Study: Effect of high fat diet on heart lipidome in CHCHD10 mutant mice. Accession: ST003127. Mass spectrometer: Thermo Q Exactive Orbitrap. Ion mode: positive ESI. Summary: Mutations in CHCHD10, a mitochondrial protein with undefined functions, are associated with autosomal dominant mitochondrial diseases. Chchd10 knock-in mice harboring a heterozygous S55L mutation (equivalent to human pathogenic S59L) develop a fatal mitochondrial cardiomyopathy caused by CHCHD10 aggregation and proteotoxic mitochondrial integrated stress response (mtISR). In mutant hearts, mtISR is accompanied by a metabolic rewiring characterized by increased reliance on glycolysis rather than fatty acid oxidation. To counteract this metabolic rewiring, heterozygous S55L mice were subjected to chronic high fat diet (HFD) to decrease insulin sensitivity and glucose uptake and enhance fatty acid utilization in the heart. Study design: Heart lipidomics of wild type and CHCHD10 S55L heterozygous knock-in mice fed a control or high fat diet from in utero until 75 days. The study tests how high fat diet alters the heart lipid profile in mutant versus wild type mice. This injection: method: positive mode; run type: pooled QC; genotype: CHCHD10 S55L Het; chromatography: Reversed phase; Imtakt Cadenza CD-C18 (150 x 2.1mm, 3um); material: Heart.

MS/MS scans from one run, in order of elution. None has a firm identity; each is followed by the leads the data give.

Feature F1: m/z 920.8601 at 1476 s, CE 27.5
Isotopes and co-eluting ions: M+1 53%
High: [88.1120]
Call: Ion formula probably C58H114NO6+. Confidence 0.81.

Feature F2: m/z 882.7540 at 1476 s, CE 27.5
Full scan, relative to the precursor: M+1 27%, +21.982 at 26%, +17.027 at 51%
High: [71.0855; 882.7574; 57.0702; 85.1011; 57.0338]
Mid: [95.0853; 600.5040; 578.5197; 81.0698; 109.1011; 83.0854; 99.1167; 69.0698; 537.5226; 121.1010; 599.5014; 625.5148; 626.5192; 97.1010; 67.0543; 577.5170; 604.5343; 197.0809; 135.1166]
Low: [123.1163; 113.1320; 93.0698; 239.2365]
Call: Ion formula probably C55H102NaO6+.

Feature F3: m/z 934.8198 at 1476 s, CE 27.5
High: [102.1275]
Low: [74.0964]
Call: Ion formula probably C61H108NO5+. Confidence 0.58. The spectrum may be mixed.

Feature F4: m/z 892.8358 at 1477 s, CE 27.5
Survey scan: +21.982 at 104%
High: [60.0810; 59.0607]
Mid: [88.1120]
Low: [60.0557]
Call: Fragments with one fitting formula: 88.1120 C5H14N+, 60.0810 C3H10N+, 59.0607 C2H7N2+. No formula scored well. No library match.

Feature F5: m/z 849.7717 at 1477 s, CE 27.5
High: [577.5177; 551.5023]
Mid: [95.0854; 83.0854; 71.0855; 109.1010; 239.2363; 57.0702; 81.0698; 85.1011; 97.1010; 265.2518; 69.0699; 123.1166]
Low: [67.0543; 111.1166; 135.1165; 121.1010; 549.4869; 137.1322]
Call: Ion formula probably C53H102NO6+.

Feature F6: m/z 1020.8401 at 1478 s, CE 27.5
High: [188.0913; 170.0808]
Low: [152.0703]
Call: Fragments with one fitting formula: 170.0808 C8H12NO3+, 152.0703 C8H10NO2+. No formula scored well. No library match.

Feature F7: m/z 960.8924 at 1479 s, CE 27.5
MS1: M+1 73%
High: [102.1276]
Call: Ion formula probably C61H118NO6+. Confidence 0.81.

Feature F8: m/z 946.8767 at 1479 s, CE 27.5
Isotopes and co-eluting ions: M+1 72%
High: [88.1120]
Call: Ion formula probably C60H116NO6+. Likely class: Glycerolipids. Confidence 0.89.

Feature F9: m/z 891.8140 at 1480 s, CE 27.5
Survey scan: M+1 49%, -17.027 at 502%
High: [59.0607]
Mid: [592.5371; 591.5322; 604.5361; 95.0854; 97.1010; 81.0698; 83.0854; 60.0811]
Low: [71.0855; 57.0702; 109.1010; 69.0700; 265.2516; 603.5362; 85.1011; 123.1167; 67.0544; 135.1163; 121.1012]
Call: Composition C56H108NO6+; not identified further. What was isolated is the M+1 isotope of that ion.

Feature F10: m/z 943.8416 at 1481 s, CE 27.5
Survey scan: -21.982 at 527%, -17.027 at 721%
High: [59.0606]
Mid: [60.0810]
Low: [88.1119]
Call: Fragments with one fitting formula: 88.1119 C5H14N+, 60.0810 C3H10N+, 59.0606 C2H7N2+. No formula scored well. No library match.

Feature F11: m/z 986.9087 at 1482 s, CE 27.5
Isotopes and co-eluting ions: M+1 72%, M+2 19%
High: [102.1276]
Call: Ion formula probably C63H120NO6+. Confidence 0.83.

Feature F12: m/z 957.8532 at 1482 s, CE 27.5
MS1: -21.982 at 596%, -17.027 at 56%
High: [74.0964 [C4H12N+]; 102.1276 [C6H16N+]; 95.0854 [C7H11+]; 81.0698 [C6H9+]]
Mid: [109.1010 [C8H13+]; 121.1012 [C9H13+]; 67.0543 [C5H7+]; 69.0699 [C5H9+]; 83.0853 [C6H11+]; 657.5706; 97.1010 [C7H13+]; 135.1165 [C10H15+]; 71.0855 [C5H11+]; 123.1165 [C9H15+]; 57.0702 [C4H9+]; 605.5444 [C34H73N2O6+]; 107.0853 [C8H11+]; 93.0699 [C7H9+]; 658.5751 [C42H76NO4+]; 111.1169 [C8H15+]; 122.1044; 96.0888; 656.5695; 604.5364; 265.2520 [C18H33O+]]
Low: [55.0545 [C4H7+]; 59.0607 [C2H7N2+]; 85.1013 [C6H13+]]
Call: Ion formula probably C60H113N2O6+. Another ion of the same compound would help confirm this. Confidence 0.50.

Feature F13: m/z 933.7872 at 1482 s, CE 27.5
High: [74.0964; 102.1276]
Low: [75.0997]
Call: Ion formula probably C61H105O6+. Another ion of the same compound would help confirm this. Much of the strong signal is not assigned to this ion. The spectrum may be mixed.

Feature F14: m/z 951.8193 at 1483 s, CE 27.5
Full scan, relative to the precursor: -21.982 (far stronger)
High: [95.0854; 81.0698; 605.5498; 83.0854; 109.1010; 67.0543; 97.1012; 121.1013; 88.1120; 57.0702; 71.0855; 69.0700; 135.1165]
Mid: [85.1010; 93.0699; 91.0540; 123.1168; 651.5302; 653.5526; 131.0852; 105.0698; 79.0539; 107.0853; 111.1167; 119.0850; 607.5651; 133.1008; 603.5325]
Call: Composition C61H108NO6+; not identified further. What was isolated is the M+1 isotope of that ion. Confidence 0.98.

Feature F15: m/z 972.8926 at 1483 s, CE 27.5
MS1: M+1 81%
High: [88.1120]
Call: Ion formula probably C62H118NO6+. This scan alone may not settle the call. Confidence 0.69.
